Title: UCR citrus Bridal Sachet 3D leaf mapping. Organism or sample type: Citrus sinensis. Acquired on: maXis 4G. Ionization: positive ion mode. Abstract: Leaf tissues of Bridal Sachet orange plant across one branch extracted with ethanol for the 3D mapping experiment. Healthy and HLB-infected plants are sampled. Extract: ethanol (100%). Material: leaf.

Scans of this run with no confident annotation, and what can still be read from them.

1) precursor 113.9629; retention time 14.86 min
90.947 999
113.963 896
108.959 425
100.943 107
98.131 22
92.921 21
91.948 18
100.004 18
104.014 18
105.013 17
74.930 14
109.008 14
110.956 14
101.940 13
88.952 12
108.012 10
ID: Reads as inorganic or metal-containing ion.

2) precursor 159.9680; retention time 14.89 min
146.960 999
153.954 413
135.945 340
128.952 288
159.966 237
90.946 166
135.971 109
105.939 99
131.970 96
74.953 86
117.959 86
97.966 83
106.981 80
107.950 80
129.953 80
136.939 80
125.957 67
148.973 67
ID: Reads as inorganic or metal-containing ion. This scan alone may not settle the call.

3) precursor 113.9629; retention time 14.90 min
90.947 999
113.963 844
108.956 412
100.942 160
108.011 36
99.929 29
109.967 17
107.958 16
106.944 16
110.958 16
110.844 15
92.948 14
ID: Reads as inorganic or metal-containing ion.

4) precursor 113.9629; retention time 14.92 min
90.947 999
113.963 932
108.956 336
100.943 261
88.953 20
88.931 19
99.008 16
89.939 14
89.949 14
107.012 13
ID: Reads as inorganic or metal-containing ion.
